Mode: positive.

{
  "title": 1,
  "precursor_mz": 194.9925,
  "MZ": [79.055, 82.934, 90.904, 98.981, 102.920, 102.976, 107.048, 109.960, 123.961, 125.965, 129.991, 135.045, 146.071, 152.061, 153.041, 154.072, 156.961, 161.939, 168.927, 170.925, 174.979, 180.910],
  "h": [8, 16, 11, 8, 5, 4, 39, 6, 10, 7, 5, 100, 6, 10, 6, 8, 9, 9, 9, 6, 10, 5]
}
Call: Unassigned. Elutes at 1.2 min.

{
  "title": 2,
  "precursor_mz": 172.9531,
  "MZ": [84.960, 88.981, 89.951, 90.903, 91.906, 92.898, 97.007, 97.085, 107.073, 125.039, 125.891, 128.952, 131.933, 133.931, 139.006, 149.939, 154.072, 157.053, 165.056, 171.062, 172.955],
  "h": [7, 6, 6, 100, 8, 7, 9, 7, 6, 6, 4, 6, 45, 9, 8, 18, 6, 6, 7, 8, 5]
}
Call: Likely inorganic or metal-containing ion. Confidence 0.65. Elutes at 2.6 min.

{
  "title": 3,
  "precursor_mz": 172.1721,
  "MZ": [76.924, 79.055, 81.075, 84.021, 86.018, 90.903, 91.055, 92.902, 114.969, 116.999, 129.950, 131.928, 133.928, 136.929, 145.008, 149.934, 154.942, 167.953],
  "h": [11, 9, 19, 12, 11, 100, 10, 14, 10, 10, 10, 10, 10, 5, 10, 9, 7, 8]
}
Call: Unassigned. Elutes at 4.9 min.

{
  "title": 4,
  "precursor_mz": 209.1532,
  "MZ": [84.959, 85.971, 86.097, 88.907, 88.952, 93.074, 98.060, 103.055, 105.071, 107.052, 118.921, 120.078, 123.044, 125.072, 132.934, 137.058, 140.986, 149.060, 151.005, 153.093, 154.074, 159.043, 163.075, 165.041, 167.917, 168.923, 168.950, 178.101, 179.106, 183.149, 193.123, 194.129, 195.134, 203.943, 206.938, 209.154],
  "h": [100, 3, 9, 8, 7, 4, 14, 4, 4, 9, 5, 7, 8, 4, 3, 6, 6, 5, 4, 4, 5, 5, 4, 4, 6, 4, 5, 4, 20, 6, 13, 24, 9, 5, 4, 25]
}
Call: Best ion formula, uncertain: C13H21O2+. Much of the strong signal is not assigned to this ion. Elutes at 5.8 min.

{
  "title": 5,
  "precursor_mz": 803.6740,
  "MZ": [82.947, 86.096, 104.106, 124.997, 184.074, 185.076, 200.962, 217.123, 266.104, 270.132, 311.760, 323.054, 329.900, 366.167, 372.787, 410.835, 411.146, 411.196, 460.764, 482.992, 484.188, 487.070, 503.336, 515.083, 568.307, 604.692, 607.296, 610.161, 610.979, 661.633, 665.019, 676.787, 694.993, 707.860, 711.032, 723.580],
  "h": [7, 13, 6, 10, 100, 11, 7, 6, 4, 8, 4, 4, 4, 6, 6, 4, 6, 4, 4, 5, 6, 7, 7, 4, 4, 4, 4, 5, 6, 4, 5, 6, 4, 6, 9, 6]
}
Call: Low-mass fragments fit 104.106 C5H14NO+, 86.096 C5H12N+. Elutes at 6.4 min.

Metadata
MS platform: maXis
Method: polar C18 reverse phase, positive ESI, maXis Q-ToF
Run type: blank
Dataset: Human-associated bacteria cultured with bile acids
